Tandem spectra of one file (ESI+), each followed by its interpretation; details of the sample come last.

{"title": "S1", "precursor_mz": 730.5739, "precursor_charge": "1+", "mz": [392.422,712.808,339.383,364.369,711.852,390.389,391.444,612.828,673.720,184.112], "intensity": [10000,2810,2179,2170,1263,1030,1002,468,402,378], "ion": ["C27H54N+","","","","","","","","",""]}
The ion is C41H81NO7P+. Likely class: Glycerophospholipids. A better scan would help confirm this. Estimated probability 0.97. tR 63.1 min.

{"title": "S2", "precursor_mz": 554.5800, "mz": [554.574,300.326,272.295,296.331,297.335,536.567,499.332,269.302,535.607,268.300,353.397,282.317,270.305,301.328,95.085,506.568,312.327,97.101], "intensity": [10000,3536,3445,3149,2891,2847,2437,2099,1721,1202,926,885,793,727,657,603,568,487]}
Low-mass fragments fit 97.101 C7H13+, 95.085 C7H11+. No confident formula. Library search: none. tR 63.1 min.

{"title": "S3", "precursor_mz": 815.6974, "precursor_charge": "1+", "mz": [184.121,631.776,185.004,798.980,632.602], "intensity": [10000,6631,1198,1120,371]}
Best ion formula, uncertain: C47H96N2O6P+. A better scan would help confirm this. Estimated probability 0.68. tR 63.1 min.

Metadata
Sample origin: Homo sapiens
MS platform: LTQ Orbitrap Velos
Material: primary human airway epithelial cells
Treatment: mock infection
Time: 12 h
Method: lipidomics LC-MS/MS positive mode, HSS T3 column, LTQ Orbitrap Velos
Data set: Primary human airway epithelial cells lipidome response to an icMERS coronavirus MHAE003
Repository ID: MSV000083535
